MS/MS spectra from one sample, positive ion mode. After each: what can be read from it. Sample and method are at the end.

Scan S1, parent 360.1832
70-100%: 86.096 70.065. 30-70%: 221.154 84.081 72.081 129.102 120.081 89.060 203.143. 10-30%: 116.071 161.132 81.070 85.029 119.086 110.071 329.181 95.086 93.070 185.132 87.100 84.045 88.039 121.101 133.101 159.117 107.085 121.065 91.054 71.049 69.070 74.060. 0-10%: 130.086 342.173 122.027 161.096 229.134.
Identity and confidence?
Tentative composition C17H30NO5S+. A better scan would help confirm this. Confidence 0.76. Retention time: 3.1 min.
Peaks:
69.070 C5H9+
70.065 C4H8N+
71.049 C4H7O+
72.081 C4H10N+
74.060 C3H8NO+
81.070 C6H9+
84.045 C4H6NO+
84.081 C5H10N+
85.029 C4H5O2+
86.096 C5H12N+
88.039 C3H6NO2+
91.054 C7H7+
93.070 C7H9+
95.086 C7H11+
107.085 C8H11+
116.071 C5H10NO2+
119.086 C9H11+
120.081 C8H10N+
121.065 C8H9O+
122.027 C3H8NO2S+
130.086 C6H12NO2+
133.101 C10H13+
159.117 C12H15+
161.096 C11H13O+
161.132 C12H17+
185.132 C14H17+
203.143 C14H19O+
221.154 C14H21O2+
342.173 C17H28NO4S+ (loss of H2O)

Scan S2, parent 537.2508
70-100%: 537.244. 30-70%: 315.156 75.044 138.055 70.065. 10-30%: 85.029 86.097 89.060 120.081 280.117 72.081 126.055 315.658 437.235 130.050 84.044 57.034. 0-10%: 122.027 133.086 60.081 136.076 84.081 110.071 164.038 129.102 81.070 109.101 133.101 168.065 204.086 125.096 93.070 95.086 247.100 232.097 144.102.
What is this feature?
Fragments with one fitting formula: 168.065 C8H10NO3+, 144.102 C7H14NO2+, 138.055 C7H8NO2+, 136.076 C8H10NO+, 133.101 C10H13+, 133.086 C6H13O3+, 130.050 C5H8NO3+, 129.102 C6H13N2O+, 126.055 C6H8NO2+, 125.096 C8H13O+, 120.081 C8H10N+, 110.071 C5H8N3+, 109.101 C8H13+, 95.086 C7H11+, 93.070 C7H9+, 89.060 C4H9O2+, 86.097 C5H12N+, 85.029 C4H5O2+, 84.081 C5H10N+, 84.044 C4H6NO+, 81.070 C6H9+, 75.044 C3H7O2+, 72.081 C4H10N+, 70.065 C4H8N+, 60.081 C3H10N+, 57.034 C3H5O+. Possible markers: 136.076 (tyrosine immonium), 133.086 (polyethylene glycol unit), 120.081 (phenylalanine immonium). No formula scored well. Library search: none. Retention time: 3.0 min.

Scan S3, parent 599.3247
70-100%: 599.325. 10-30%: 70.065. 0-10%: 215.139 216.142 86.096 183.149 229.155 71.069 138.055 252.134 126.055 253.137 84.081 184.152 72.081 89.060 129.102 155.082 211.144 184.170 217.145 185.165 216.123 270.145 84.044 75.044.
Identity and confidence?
Fragments with one fitting formula: 138.055 C7H8NO2+, 129.102 C6H13N2O+, 126.055 C6H8NO2+, 89.060 C4H9O2+, 86.096 C5H12N+, 84.081 C5H10N+, 72.081 C4H10N+, 70.065 C4H8N+. Possible markers: 70.065 (proline immonium). No formula scored well. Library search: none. Retention time: 3.0 min.

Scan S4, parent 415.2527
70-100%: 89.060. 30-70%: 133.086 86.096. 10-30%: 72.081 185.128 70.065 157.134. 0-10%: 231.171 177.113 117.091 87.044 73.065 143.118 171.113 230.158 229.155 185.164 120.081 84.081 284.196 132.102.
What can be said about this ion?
Fragments with one fitting formula: 157.134 C8H17N2O+, 143.118 C7H15N2O+, 133.086 C6H13O3+, 117.091 C6H13O2+, 89.060 C4H9O2+, 87.044 C4H7O2+, 86.096 C5H12N+, 73.065 C4H9O+, 72.081 C4H10N+, 70.065 C4H8N+. Possible markers: 133.086 (polyethylene glycol unit), 89.060 (polyethylene glycol unit), 86.096 (leucine or isoleucine immonium). No formula scored well. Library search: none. Retention time: 3.0 min.

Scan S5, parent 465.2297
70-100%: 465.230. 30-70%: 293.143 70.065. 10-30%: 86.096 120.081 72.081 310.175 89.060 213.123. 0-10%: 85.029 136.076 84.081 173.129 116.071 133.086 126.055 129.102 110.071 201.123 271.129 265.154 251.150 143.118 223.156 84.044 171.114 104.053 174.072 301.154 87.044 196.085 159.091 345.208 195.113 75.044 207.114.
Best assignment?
Fragments with one fitting formula: 173.129 C8H17N2O2+, 159.091 C10H11N2+, 143.118 C7H15N2O+, 136.076 C8H10NO+, 133.086 C6H13O3+, 129.102 C6H13N2O+, 126.055 C6H8NO2+, 120.081 C8H10N+, 116.071 C5H10NO2+, 110.071 C5H8N3+, 89.060 C4H9O2+, 87.044 C4H7O2+, 86.096 C5H12N+, 85.029 C4H5O2+, 84.081 C5H10N+, 84.044 C4H6NO+, 75.044 C3H7O2+, 72.081 C4H10N+, 70.065 C4H8N+. Possible markers: 136.076 (tyrosine immonium), 120.081 (phenylalanine immonium), 89.060 (polyethylene glycol unit). No formula scored well. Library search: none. Retention time: 3.0 min.

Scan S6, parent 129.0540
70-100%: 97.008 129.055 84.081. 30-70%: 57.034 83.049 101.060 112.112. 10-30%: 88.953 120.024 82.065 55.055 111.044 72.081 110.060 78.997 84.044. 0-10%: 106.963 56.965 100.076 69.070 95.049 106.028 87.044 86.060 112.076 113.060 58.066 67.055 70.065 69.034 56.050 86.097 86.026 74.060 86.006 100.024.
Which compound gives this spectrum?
Losses from the precursor: H2O to 111.044, CO to 101.060, CH2O2 to 83.049, C2H2O3 to 55.055. Fragments with one fitting formula: 113.060 C6H9O2+, 111.044 C6H7O2+, 101.060 C5H9O2+, 95.049 C6H7O+, 87.044 C4H7O2+, 84.044 C4H6NO+, 83.049 C5H7O+, 69.070 C5H9+, 67.055 C5H7+, 57.034 C3H5O+, 55.055 C4H7+. No formula scored well. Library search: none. Retention time: 3.0 min.

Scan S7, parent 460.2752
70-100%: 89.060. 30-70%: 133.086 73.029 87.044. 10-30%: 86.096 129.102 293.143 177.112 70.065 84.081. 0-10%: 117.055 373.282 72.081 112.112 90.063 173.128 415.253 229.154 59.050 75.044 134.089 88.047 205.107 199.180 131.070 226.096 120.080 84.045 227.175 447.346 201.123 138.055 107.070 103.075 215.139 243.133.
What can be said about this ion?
Tentative composition C19H42NO11+. Confidence 0.81. Retention time: 2.9 min.
Peaks:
73.029 C3H5O2+
87.044 C4H7O2+
89.060 C4H9O2+
117.055 C5H9O3+
133.086 C6H13O3+
177.112 C8H17O4+

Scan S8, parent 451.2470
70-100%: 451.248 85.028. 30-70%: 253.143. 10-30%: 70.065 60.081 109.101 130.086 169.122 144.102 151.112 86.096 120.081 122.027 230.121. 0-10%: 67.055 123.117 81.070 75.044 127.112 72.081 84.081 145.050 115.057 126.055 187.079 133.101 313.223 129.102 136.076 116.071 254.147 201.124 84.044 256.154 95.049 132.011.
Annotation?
Tentative composition C20H39N2O7S+. This ion alone may not settle the call. Confidence 0.70. Retention time: 3.0 min.
Peaks:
60.081 C3H10N+
67.055 C5H7+
70.065 C4H8N+
72.081 C4H10N+
75.044 C3H7O2+
81.070 C6H9+
84.081 C5H10N+
85.028 C4H5O2+
86.096 C5H12N+
109.101 C8H13+
115.057 C6H11S+
120.081 C8H10N+
122.027 C3H8NO2S+
123.117 C9H15+
126.055 C6H8NO2+
127.112 C8H15O+
130.086 C6H12NO2+
133.101 C10H13+
144.102 C7H14NO2+
145.050 C6H9O4+
151.112 C10H15O+
169.122 C10H17O2+
187.079 C9H15O2S+
230.121 C11H20NO2S+
253.143 C14H21O4+
451.248 C20H39N2O7S+ precursor

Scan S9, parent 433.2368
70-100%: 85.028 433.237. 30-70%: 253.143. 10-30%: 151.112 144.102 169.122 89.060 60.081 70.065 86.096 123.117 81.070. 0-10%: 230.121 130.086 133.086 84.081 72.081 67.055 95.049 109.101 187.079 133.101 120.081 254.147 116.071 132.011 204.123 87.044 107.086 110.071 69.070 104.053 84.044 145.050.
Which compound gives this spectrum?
Likely formula C20H36N2O6S ([M+H]+, ion C20H37N2O6S+). Confidence 0.89. Retention time: 3.1 min.
Peaks:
60.081 C3H10N+
67.055 C5H7+
70.065 C4H8N+
72.081 C4H10N+
81.070 C6H9+
84.081 C5H10N+
85.028 C4H5O2+
86.096 C5H12N+
89.060 C4H9O2+
123.117 C9H15+
130.086 C6H12NO2+
133.086 C6H13O3+
144.102 C7H14NO2+
151.112 C10H15O+
169.122 C10H17O2+
230.121 C11H20NO2S+
253.143 C14H21O4+
433.237 C20H37N2O6S+ precursor
Chance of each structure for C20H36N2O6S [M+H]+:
CCCCCC=CC(CC(=O)OC(CC(=O)[O-])C[N+](C)(C)C)SCC(N)C(=O)O (in silico) 0.14
CCCCCC=CC(CC(=O)OC(CCC(=O)[O-])[N+](C)(C)C)SCC(N)C(=O)O (in silico) 0.03
other 0.83

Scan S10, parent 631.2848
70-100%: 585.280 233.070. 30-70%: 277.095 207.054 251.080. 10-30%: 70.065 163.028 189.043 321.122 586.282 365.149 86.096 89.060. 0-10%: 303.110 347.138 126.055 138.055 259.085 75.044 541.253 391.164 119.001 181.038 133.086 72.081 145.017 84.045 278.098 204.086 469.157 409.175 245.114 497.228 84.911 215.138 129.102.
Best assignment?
Losses from the precursor: CH2O2 to 585.280. Fragments with one fitting formula: 138.055 C7H8NO2+, 126.055 C6H8NO2+, 89.060 C4H9O2+, 86.096 C5H12N+, 75.044 C3H7O2+, 70.065 C4H8N+. Possible markers: 70.065 (proline immonium). No formula scored well. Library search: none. Retention time: 3.0 min.

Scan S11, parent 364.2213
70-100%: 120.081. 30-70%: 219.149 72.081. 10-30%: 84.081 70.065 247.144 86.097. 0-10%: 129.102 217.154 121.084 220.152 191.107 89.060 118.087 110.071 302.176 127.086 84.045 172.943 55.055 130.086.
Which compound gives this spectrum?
Tentatively Val-Phe-Val, CC(C)C(N)C(=O)NC(Cc1ccccc1)C(=O)NC(C(=O)O)C(C)C or a related isomer (C19H29N3O4, [M+H]+). Likely class: Polypeptides. Confidence 0.52. Retention time: 3.0 min.
Peaks:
70.065 C4H8N+
72.081 C4H10N+
84.081 C5H10N+
86.097 C5H12N+
120.081 C8H10N+
129.102 C6H13N2O+
217.154 C10H21N2O3+
219.149 C13H19N2O+
247.144 C14H19N2O2+
Chance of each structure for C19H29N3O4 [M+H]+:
Phe-Val-Val, CC(C)C(NC(=O)C(NC(=O)C(N)Cc1ccccc1)C(C)C)C(=O)O 0.30
Val-Phe-Val, CC(C)C(N)C(=O)NC(Cc1ccccc1)C(=O)NC(C(=O)O)C(C)C 0.05
other 0.65

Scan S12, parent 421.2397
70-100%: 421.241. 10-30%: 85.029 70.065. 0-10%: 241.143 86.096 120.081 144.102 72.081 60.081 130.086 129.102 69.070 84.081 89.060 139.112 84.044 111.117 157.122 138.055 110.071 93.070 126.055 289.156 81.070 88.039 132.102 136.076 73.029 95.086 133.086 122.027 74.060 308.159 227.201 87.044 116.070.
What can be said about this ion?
Fragments with one fitting formula: 157.122 C9H17O2+, 144.102 C7H14NO2+, 139.112 C9H15O+, 130.086 C6H12NO2+, 129.102 C6H13N2O+, 120.081 C8H10N+, 111.117 C8H15+, 89.060 C4H9O2+, 86.096 C5H12N+, 85.029 C4H5O2+, 84.081 C5H10N+, 84.044 C4H6NO+, 72.081 C4H10N+, 70.065 C4H8N+, 69.070 C5H9+, 60.081 C3H10N+. Possible markers: 120.081 (phenylalanine immonium), 86.096 (leucine or isoleucine immonium), 85.029 (the acylcarnitine marker). Tentative formulas, best first: C16H33N6O7+ (score 0.15, explains 100%). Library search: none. Retention time: 3.0 min.

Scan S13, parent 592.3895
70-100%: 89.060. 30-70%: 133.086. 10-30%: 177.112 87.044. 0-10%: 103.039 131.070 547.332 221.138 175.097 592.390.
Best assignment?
Likely formula C26H54O13 ([M+NH4]+, ion C26H58NO13+). Confidence 0.77. Retention time: 3.0 min.
Peaks:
87.044 C4H7O2+
89.060 C4H9O2+
103.039 C4H7O3+
131.070 C6H11O3+
133.086 C6H13O3+
177.112 C8H17O4+
592.390 C26H58NO13+ precursor
Chance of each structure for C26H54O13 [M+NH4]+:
CCOCCOCCOCCOCCOCCOCCOCCOCCOCCOCCOCCOCCO 0.43
OCCOCCOCCOCCOCCOCCCCOCCOCCOCCOCCOCCOCCO 0.05
other 0.52

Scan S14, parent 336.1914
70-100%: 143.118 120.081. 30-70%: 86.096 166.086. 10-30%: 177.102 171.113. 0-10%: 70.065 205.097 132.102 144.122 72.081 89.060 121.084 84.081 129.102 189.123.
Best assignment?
Tentatively Gly-Leu-Phe, CC(C)CC(NC(=O)CN)C(=O)NC(Cc1ccccc1)C(=O)O or a related isomer (C17H25N3O4, [M+H]+). Confidence 0.52. Retention time: 3.1 min.
Peaks:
70.065 C4H8N+
86.096 C5H12N+
120.081 C8H10N+
132.102 C6H14NO2+
143.118 C7H15N2O+
166.086 C9H12NO2+
171.113 C8H15N2O2+
177.102 C10H13N2O+
205.097 C11H13N2O2+
Chance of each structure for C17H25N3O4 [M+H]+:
Gly-Leu-Phe, CC(C)CC(NC(=O)CN)C(=O)NC(Cc1ccccc1)C(=O)O 0.29
Gly-Phe-Leu, CC(C)CC(NC(=O)C(Cc1ccccc1)NC(=O)CN)C(=O)O 0.05
Gly-Phe-Ile, CCC(C)C(NC(=O)C(Cc1ccccc1)NC(=O)CN)C(=O)O 0.05
Gly-Ile-Phe, CCC(C)C(NC(=O)CN)C(=O)NC(Cc1ccccc1)C(=O)O 0.05
other 0.56

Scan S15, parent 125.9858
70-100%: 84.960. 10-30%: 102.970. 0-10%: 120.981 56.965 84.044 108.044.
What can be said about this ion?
Probably not a sample metabolite as such: calcium adduct ion, CaC3H4NO2+. Confidence 0.65. Retention time: 3.1 min.

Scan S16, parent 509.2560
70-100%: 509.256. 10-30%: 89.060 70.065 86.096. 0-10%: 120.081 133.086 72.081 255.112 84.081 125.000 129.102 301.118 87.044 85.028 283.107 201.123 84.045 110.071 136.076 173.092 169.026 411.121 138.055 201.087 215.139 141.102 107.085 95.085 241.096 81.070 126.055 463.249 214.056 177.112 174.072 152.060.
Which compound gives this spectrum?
Fragments with one fitting formula: 173.092 C7H13N2O3+, 141.102 C7H13N2O+, 138.055 C7H8NO2+, 136.076 C8H10NO+, 133.086 C6H13O3+, 129.102 C6H13N2O+, 126.055 C6H8NO2+, 120.081 C8H10N+, 110.071 C5H8N3+, 107.085 C8H11+, 95.085 C7H11+, 89.060 C4H9O2+, 87.044 C4H7O2+, 86.096 C5H12N+, 85.028 C4H5O2+, 84.081 C5H10N+, 84.045 C4H6NO+, 81.070 C6H9+, 72.081 C4H10N+, 70.065 C4H8N+. Possible markers: 133.086 (polyethylene glycol unit), 120.081 (phenylalanine immonium), 89.060 (polyethylene glycol unit). No formula scored well. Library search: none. Retention time: 3.1 min.

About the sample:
Species: Homo sapiens
Mass spectrometer: Q Exactive
Study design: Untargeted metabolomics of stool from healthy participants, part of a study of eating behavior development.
Extract: ethanol-water (9:1)
Method: C18 RP-UHPLC, Q Exactive, positive mode
Material: stool
Clinical group: healthy
Data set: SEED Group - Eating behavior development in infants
